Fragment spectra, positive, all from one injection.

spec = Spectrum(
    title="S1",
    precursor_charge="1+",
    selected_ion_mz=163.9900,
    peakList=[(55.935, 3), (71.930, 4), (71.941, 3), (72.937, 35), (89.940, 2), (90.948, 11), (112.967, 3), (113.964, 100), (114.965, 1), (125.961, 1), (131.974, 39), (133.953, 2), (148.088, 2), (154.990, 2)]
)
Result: Likely inorganic or metal-containing ion. (p = 0.80). Observed at 9.1 min.

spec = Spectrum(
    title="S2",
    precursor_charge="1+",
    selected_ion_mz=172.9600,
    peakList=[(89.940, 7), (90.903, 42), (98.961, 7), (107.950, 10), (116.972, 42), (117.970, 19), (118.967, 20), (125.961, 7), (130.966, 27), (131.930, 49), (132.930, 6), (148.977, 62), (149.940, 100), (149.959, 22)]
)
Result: Likely inorganic or metal-containing ion. (p = 0.80). Observed at 9.0 min.

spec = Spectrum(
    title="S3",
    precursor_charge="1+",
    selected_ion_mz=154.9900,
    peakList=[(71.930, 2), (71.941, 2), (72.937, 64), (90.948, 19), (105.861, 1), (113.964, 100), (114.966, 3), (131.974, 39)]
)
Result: Likely inorganic or metal-containing ion. (p = 0.80). Observed at 9.4 min.

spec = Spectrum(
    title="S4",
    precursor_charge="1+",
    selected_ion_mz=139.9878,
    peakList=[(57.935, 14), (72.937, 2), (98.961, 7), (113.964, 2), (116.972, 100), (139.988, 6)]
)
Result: Likely inorganic or metal-containing ion. (p = 0.80). Observed at 9.7 min.

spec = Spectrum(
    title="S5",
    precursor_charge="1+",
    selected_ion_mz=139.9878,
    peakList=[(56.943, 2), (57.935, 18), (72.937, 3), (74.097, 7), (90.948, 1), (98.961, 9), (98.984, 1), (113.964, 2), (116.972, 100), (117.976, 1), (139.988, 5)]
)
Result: Likely nickel adduct ion: NiC4H6N2+. (p = 0.60). Observed at 8.7 min.

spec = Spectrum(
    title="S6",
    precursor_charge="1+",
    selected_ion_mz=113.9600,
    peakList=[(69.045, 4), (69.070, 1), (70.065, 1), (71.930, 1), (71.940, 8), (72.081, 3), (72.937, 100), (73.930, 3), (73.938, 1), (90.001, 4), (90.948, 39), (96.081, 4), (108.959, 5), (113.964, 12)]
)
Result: Likely inorganic or metal-containing ion. (p = 0.80). Observed at 9.0 min.

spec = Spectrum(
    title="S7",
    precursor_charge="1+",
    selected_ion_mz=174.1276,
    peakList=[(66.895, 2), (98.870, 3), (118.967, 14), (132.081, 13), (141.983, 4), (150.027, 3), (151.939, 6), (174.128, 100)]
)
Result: C12H16N+; most likely C12H15N as [M+H]+. No structure assigned. Observed at 9.3 min.

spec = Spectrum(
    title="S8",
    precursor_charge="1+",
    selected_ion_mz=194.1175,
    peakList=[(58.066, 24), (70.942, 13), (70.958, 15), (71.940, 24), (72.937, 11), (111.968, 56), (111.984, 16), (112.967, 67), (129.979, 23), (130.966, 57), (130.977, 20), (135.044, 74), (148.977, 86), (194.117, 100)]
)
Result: Ion formula probably C11H16NO2+. Some main peaks are unassigned, so the spectrum may be mixed. Observed at 9.1 min.

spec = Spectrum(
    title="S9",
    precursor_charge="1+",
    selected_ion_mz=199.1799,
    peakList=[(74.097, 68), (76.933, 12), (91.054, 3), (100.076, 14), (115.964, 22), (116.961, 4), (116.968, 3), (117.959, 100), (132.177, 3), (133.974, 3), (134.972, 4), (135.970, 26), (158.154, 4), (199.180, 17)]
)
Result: C11H23N2O+; most likely C11H22N2O as [M+H]+. No structure assigned. Some main peaks are unassigned, so the spectrum may be mixed. Observed at 9.0 min.

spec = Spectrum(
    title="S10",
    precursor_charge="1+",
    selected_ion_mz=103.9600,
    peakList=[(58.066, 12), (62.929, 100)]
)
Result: Likely inorganic or metal-containing ion. A better scan would help confirm this. (p = 0.78). Observed at 9.4 min.

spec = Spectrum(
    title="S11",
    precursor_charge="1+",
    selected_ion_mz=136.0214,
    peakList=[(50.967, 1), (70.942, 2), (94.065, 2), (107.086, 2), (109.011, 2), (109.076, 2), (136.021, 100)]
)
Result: Likely inorganic or metal-containing ion. A better scan would help confirm this. (p = 0.77). Observed at 8.7 min.

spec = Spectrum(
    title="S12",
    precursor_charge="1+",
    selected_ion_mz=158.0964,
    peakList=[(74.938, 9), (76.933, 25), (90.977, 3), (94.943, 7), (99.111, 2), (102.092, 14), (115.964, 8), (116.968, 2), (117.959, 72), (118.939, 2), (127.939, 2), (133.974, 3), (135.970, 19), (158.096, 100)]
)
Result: Likely inorganic or metal-containing ion. (p = 0.80). Observed at 9.2 min.

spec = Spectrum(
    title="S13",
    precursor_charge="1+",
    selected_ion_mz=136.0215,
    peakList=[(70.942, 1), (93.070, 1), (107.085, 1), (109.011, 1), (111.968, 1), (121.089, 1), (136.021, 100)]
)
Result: Ion formula probably C7H6NS+. Observed at 9.2 min.

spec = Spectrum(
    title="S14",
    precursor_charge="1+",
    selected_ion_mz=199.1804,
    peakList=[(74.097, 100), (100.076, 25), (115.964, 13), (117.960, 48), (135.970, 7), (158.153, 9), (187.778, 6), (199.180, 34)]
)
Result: C11H23N2O+; most likely C11H22N2O as [M+H]+. No structure assigned. Likely class: Organic carbonic acids and derivatives. (p = 0.76). Observed at 9.5 min.
Peak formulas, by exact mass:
- 74.097 = C4H12N+
- 100.076 = C5H10NO+ loss of C6H13N
- 158.153 = C9H20NO+ loss of C2H3N
- 199.180 = C11H23N2O+ precursor
Possible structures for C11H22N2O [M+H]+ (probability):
- 3-cyclohexyl-1,1-diethylurea, CCN(CC)C(=O)NC1CCCCC1 0.49
- something else 0.51

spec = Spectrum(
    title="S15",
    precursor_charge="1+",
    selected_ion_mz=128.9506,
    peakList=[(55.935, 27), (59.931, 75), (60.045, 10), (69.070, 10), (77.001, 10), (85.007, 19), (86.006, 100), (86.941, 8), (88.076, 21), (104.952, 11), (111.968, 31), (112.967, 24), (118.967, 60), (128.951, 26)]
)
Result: Likely inorganic or metal-containing ion. A better scan would help confirm this. (p = 0.78). Observed at 9.1 min.

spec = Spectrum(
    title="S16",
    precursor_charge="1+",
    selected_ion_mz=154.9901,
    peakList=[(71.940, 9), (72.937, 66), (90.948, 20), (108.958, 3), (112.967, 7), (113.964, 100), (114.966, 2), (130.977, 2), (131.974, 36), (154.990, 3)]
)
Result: Likely inorganic or metal-containing ion. (p = 0.80). Observed at 8.9 min.

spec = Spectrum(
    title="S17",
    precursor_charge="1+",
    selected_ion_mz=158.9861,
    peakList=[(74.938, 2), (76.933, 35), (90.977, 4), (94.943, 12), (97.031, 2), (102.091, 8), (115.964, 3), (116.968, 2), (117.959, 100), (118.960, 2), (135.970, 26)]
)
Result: Likely inorganic or metal-containing ion. (p = 0.80). Observed at 8.8 min.

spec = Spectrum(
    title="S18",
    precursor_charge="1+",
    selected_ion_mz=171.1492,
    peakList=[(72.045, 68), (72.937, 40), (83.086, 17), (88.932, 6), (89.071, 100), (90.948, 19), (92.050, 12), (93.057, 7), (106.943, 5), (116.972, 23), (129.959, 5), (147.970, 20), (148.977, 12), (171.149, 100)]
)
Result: Tentatively 3-Cyclohexyl-1,1-dimethylurea, CN(C)C(=O)NC1CCCCC1 (C9H18N2O, [M+H]+). (p = 0.59). Observed at 9.4 min.
Peak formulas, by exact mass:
- 72.045 = C3H6NO+ loss of C6H13N
- 83.086 = C6H11+ loss of C3H8N2O
- 89.071 = C3H9N2O+ loss of C6H10
- 92.050 = C6H6N+ loss of C3H13NO
- 171.149 = C9H19N2O+ precursor
Possible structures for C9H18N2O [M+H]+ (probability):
- 3-Cyclohexyl-1,1-dimethylurea, CN(C)C(=O)NC1CCCCC1 0.59
- something else 0.41

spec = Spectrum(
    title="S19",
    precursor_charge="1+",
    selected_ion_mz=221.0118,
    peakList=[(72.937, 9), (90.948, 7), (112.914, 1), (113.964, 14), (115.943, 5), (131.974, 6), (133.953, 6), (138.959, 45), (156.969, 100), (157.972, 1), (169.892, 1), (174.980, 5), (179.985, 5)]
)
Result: Likely inorganic or metal-containing ion. (p = 0.80). Observed at 8.9 min.

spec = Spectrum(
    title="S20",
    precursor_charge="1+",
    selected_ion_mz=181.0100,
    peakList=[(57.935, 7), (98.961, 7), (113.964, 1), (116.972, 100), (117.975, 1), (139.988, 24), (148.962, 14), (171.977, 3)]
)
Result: Likely inorganic or metal-containing ion. (p = 0.80). Observed at 9.6 min.

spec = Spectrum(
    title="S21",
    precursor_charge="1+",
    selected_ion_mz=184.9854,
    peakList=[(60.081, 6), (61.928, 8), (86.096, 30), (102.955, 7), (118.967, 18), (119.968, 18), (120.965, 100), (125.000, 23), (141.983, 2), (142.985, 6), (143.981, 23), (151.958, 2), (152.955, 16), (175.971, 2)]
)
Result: Likely inorganic or metal-containing ion. (p = 0.80). Observed at 9.1 min.

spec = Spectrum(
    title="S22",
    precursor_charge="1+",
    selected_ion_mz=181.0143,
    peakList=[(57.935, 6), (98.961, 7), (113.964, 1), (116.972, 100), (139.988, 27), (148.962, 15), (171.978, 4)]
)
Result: Likely inorganic or metal-containing ion. (p = 0.80). Observed at 9.1 min.

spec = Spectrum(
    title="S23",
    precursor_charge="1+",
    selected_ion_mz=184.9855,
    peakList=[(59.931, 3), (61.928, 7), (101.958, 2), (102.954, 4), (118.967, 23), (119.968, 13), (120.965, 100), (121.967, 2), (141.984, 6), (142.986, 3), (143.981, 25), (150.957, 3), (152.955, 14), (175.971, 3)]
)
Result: Likely inorganic or metal-containing ion. (p = 0.80). Observed at 9.6 min.

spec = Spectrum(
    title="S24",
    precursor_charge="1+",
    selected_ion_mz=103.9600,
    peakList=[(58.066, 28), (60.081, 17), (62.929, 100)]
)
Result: Likely inorganic or metal-containing ion. A better scan would help confirm this. (p = 0.78). Observed at 8.8 min.

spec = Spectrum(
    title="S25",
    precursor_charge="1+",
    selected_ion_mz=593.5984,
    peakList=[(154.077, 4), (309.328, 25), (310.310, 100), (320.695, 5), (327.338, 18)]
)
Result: [M+H]+ of C38H76N2O2; probably CCCCCCCCCCCCCCCCCC(=O)NCCNC(=O)CCCCCCCCCCCCCCCCC or a near isomer. (p = 0.75). Observed at 9.3 min.
Peak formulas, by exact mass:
- 309.328 = C20H41N2+
- 310.310 = C20H40NO+
- 327.338 = C20H43N2O+
Possible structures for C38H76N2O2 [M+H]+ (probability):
- CCCCCCCCCCCCCCCCCC(=O)NCCNC(=O)CCCCCCCCCCCCCCCCC 0.75
- something else 0.25

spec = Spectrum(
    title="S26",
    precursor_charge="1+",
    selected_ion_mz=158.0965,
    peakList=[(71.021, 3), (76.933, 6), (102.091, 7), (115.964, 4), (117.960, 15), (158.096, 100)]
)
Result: Likely inorganic or metal-containing ion. A better scan would help confirm this. (p = 0.78). Observed at 9.7 min.

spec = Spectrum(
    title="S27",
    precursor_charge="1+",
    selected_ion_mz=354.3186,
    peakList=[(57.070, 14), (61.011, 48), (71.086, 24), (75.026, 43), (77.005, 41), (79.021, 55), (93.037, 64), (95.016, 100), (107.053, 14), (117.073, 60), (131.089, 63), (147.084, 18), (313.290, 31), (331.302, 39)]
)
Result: No confident formula. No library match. Observed at 8.7 min.

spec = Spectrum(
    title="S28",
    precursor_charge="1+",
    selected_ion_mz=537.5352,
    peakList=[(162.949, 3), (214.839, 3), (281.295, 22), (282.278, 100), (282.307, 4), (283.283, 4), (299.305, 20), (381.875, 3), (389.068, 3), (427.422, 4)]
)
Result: Tentatively N-[2-(hexadecanoylamino)ethyl]hexadecanamide, CCCCCCCCCCCCCCCC(=O)NCCNC(=O)CCCCCCCCCCCCCCC or a related isomer (C34H68N2O2, [M+H]+). Likely class: Fatty Acyls. (p = 0.50). Observed at 9.3 min.
Peak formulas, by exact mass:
- 281.295 = C18H37N2+
- 282.278 = C18H36NO+
- 299.305 = C18H39N2O+
Possible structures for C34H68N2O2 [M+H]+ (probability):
- N-[2-(hexadecanoylamino)ethyl]hexadecanamide, CCCCCCCCCCCCCCCC(=O)NCCNC(=O)CCCCCCCCCCCCCCC 0.39
- something else 0.61

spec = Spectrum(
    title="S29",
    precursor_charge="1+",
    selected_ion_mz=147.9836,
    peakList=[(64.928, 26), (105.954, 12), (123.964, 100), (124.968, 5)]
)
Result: Likely inorganic or metal-containing ion. (p = 0.80). Observed at 9.1 min.

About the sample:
Acquired on: Q Exactive
Study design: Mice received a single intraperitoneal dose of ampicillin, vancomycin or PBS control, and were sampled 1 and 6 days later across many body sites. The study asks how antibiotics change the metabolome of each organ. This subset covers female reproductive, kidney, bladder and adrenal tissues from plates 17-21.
Run type: blank
Method: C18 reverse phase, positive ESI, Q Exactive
Dataset: ABX 3D Mouse Plates 17-21
Keywords: Antibiotics, mouse models
MassIVE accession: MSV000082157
